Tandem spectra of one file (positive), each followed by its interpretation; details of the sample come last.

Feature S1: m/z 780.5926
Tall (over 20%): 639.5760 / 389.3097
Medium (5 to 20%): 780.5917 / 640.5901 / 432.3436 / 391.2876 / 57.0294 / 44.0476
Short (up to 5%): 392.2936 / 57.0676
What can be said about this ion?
Best ion formula, uncertain: C45H83NO7P+. Retention 6.5 min.

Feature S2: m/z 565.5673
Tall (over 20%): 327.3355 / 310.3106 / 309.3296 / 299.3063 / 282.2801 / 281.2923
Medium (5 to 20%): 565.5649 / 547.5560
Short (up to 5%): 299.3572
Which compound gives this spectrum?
[M+H]+ of C36H72N2O2; probably N-[2-(hexadecanoylamino)ethyl]octadecanamide, CCCCCCCCCCCCCCCCCC(=O)NCCNC(=O)CCCCCCCCCCCCCCC or a near isomer. Class: Fatty Acyls. Retention 6.6 min.
Candidates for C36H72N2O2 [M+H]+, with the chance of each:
  N-[2-(hexadecanoylamino)ethyl]octadecanamide, CCCCCCCCCCCCCCCCCC(=O)NCCNC(=O)CCCCCCCCCCCCCCC, p=0.73
  something else, p=0.27

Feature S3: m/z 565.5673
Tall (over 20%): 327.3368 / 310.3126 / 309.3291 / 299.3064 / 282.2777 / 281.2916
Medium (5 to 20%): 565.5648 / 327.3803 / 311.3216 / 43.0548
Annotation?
Ion formula C36H73N2O2+; adduct and structure open. This scan alone may not settle the call. Retention 7.0 min.

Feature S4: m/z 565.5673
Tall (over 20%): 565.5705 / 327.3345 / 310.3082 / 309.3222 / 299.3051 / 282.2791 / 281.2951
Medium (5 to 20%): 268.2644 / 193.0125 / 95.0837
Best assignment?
Ion formula C36H73N2O2+; adduct and structure open. Class: Fatty Acyls. This scan alone may not settle the call. Retention 7.2 min.

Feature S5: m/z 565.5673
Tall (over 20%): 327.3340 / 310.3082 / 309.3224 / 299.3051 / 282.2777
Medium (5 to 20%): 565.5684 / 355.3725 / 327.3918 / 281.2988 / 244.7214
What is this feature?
Ion formula C36H73N2O2+; adduct and structure open. This scan alone may not settle the call. Retention 7.3 min.

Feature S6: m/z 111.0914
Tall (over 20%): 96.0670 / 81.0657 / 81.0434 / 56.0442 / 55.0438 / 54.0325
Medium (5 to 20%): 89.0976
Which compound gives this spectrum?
Best ion formula, uncertain: C6H11N2+. Retention 7.4 min.

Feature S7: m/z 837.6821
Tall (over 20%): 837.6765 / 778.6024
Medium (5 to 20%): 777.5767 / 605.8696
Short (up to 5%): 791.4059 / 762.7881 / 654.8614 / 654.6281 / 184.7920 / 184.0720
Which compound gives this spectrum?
Best ion formula, uncertain: C47H95N2NaO6P+. Retention 7.5 min.

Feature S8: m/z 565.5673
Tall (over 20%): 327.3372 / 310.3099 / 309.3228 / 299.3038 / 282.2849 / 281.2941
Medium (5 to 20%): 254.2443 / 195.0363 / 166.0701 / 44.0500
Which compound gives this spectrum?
[M+H]+ of C36H72N2O2; probably N-[2-(hexadecanoylamino)ethyl]octadecanamide, CCCCCCCCCCCCCCCCCC(=O)NCCNC(=O)CCCCCCCCCCCCCCC or a near isomer. This scan alone may not settle the call. Retention 7.5 min.
Candidates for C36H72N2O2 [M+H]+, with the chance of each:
  N-[2-(hexadecanoylamino)ethyl]octadecanamide, CCCCCCCCCCCCCCCCCC(=O)NCCNC(=O)CCCCCCCCCCCCCCC, p=0.73
  something else, p=0.27

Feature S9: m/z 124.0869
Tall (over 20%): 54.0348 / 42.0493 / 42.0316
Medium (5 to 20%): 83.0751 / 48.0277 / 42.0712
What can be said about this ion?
Ion formula C6H10N3+; adduct and structure open. Some main peaks are unassigned, so the spectrum may be mixed. Retention 7.5 min.

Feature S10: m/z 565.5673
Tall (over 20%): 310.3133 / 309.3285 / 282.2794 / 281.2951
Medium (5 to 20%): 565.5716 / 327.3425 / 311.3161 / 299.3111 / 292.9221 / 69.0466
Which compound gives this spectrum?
Tentatively N-[2-(hexadecanoylamino)ethyl]octadecanamide, CCCCCCCCCCCCCCCCCC(=O)NCCNC(=O)CCCCCCCCCCCCCCC or a related isomer (C36H72N2O2, [M+H]+). This scan alone may not settle the call. Retention 7.6 min.
Candidates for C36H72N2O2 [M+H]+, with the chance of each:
  N-[2-(hexadecanoylamino)ethyl]octadecanamide, CCCCCCCCCCCCCCCCCC(=O)NCCNC(=O)CCCCCCCCCCCCCCC, p=0.68
  something else, p=0.32

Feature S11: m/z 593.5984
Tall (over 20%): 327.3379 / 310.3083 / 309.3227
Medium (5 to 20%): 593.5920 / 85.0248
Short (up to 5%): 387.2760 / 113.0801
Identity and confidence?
Ion formula C38H77N2O2+; adduct and structure open. This scan alone may not settle the call. Retention 7.8 min.

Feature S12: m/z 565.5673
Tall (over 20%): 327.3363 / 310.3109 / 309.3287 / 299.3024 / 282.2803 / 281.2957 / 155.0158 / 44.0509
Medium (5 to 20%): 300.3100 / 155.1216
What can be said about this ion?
C36H73N2O2+; most likely C36H72N2O2 as [M+H]+. No structure assigned. Retention 7.8 min.
Candidates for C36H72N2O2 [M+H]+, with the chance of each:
  N-[2-(hexadecanoylamino)ethyl]octadecanamide, CCCCCCCCCCCCCCCCCC(=O)NCCNC(=O)CCCCCCCCCCCCCCC, p=0.37
  N-[4-(hexadecanoylamino)butyl]hexadecanamide, CCCCCCCCCCCCCCCC(=O)NCCCCNC(=O)CCCCCCCCCCCCCCC, p=0.09
  something else, p=0.54

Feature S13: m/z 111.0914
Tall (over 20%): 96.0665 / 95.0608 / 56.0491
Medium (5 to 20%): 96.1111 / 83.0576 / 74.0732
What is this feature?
Ion formula C6H11N2+; adduct and structure open. This scan alone may not settle the call. Retention 7.8 min.

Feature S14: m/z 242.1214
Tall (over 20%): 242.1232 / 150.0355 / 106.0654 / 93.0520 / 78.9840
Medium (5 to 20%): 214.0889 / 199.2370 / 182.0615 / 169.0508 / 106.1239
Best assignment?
Neutral losses: C2H4 to 214.0889. Best ion formula, uncertain: C12H20NO2S+. Retention 7.9 min.

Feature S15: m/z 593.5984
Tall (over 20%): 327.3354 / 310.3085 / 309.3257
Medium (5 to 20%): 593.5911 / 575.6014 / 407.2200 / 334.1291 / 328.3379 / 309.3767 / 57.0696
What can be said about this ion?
Ion formula C38H77N2O2+; adduct and structure open. This scan alone may not settle the call. Retention 7.9 min.

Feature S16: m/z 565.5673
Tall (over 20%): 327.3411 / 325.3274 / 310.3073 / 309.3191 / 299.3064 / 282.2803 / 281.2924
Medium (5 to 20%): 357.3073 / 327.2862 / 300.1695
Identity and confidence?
Best ion formula, uncertain: C36H73N2O2+. This scan alone may not settle the call. Some main peaks are unassigned, so the spectrum may be mixed. Retention 7.9 min.

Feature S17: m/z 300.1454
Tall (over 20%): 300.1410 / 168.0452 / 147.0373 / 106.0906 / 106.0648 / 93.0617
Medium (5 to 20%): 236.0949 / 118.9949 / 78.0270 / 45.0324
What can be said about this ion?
Low-mass fragments fit 106.0648 C7H8N+. Retention 7.9 min.

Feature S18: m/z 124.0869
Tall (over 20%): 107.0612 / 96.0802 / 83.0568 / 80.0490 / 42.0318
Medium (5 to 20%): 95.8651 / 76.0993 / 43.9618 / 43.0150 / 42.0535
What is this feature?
Neutral losses: NH3 to 107.0612. Ion formula C6H10N3+; adduct and structure open. Some main peaks are unassigned, so the spectrum may be mixed. Retention 8.0 min.

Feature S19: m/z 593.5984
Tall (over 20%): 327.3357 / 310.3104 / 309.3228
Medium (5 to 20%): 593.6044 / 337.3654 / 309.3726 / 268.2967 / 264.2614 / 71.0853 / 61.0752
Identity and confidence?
Ion formula C38H77N2O2+; adduct and structure open. This scan alone may not settle the call. Retention 8.0 min.
Candidates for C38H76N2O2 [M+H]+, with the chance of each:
  CCCCCCCCCCCCCCCCCC(=O)NCCNC(=O)CCCCCCCCCCCCCCCCC, p=0.31
  CC(C)CCCCCCCCCCCCCCC(=O)NCCNC(=O)CCCCCCCCCCCCCCC(C)C, p=0.12
  something else, p=0.57

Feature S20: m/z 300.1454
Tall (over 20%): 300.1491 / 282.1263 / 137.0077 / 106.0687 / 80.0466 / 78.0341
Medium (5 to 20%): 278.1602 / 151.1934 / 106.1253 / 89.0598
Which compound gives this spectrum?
Low-mass fragments fit 89.0598 C4H9O2+, 78.0341 C5H4N+. Retention 8.0 min.

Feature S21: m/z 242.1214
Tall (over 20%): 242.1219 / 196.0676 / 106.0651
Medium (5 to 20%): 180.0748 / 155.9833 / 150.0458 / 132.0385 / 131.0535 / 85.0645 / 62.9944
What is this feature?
Low-mass fragments fit 106.0651 C7H8N+. Ranked ion formulas (unconfirmed): C12H20NO2S+, score 0.19. Retention 8.2 min.

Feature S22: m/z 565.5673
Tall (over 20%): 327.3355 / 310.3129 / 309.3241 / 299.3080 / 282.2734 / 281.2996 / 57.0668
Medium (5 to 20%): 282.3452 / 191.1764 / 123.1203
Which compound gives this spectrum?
Best ion formula, uncertain: C36H73N2O2+. Retention 8.2 min.

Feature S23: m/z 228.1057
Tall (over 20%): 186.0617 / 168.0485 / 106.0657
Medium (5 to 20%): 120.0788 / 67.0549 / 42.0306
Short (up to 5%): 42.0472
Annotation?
Best ion formula, uncertain: C11H18NO2S+. Retention 8.3 min.

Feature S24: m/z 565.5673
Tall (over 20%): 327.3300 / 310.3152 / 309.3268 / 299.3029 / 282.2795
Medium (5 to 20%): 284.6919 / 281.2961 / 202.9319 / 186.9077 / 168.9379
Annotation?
Best ion formula, uncertain: C36H73N2O2+. This scan alone may not settle the call. Retention 8.3 min.

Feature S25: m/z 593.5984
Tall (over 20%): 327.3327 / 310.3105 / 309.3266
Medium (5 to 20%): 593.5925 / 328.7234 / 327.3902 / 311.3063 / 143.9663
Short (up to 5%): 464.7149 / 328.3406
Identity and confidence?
Tentatively CCCCCCCCCCCCCCCCCC(=O)NCCNC(=O)CCCCCCCCCCCCCCCCC or a related isomer (C38H76N2O2, [M+H]+). Class: Fatty Acyls. This scan alone may not settle the call. Retention 8.3 min.
Candidates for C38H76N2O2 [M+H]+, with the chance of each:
  CCCCCCCCCCCCCCCCCC(=O)NCCNC(=O)CCCCCCCCCCCCCCCCC, p=0.61
  something else, p=0.39

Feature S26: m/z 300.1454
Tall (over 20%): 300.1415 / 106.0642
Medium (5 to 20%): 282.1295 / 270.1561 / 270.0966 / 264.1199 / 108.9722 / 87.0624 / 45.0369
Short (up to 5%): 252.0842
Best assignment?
Ranked ion formulas (unconfirmed): C14H22NO6+, score 0.10. Retention 8.3 min.

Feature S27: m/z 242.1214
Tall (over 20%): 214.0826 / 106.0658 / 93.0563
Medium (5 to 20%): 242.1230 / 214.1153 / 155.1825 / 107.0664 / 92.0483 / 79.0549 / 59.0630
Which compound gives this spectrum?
Low-mass fragments fit 106.0658 C7H8N+, 79.0549 C6H7+. Retention 8.4 min.

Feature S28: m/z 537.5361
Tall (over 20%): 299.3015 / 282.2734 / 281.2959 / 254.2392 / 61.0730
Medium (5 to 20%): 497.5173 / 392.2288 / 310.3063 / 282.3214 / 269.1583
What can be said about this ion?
Best ion formula, uncertain: C34H69N2O2+. Some main peaks are unassigned, so the spectrum may be mixed. Retention 8.4 min.

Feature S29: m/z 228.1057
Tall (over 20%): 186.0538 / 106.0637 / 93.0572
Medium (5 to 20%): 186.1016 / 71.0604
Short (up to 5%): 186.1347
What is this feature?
Best ion formula, uncertain: C11H18NO2S+. The call may need more than this one scan. Retention 8.4 min.

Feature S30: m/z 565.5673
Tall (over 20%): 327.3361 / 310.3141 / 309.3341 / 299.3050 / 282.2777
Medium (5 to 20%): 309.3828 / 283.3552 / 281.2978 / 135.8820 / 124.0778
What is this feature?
Tentatively N-[2-(hexadecanoylamino)ethyl]octadecanamide, CCCCCCCCCCCCCCCCCC(=O)NCCNC(=O)CCCCCCCCCCCCCCC or a related isomer (C36H72N2O2, [M+H]+). This scan alone may not settle the call. Retention 8.5 min.
Candidates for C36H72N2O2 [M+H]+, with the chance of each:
  N-[2-(hexadecanoylamino)ethyl]octadecanamide, CCCCCCCCCCCCCCCCCC(=O)NCCNC(=O)CCCCCCCCCCCCCCC, p=0.69
  something else, p=0.31

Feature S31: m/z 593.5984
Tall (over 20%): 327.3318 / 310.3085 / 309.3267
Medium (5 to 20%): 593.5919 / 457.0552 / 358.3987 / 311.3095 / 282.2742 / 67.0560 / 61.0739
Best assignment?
Best ion formula, uncertain: C38H77N2O2+. This scan alone may not settle the call. Retention 8.5 min.

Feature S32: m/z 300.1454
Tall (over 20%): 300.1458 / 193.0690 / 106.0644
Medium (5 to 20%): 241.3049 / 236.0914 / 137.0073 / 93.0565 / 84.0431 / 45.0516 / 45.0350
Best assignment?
Low-mass fragments fit 106.0644 C7H8N+. Ranked ion formulas (unconfirmed): C14H22NO6+, score 0.19. Retention 8.5 min.

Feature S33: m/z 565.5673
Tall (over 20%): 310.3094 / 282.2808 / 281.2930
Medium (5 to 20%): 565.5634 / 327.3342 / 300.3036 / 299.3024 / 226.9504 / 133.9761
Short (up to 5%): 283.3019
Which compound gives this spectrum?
Tentatively N-[2-(hexadecanoylamino)ethyl]octadecanamide, CCCCCCCCCCCCCCCCCC(=O)NCCNC(=O)CCCCCCCCCCCCCCC or a related isomer (C36H72N2O2, [M+H]+). This scan alone may not settle the call. Retention 8.6 min.
Candidates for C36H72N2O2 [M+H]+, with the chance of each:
  N-[2-(hexadecanoylamino)ethyl]octadecanamide, CCCCCCCCCCCCCCCCCC(=O)NCCNC(=O)CCCCCCCCCCCCCCC, p=0.69
  something else, p=0.31

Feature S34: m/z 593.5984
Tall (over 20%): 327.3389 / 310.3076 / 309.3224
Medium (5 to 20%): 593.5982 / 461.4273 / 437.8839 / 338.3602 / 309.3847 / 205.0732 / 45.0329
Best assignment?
Best ion formula, uncertain: C38H77N2O2+. This scan alone may not settle the call. Retention 8.6 min.

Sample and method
Species: Canis lupus familiaris
Material: duodenum contents (pooled)
Method: LC-QTOF CSH column, positive mode, MS/MS
Dataset: Metabolomics Workbench ST000328 - GNPS - Primary metabolites at different points along dog gastrointestinal tract (CSH chromatography)
Repository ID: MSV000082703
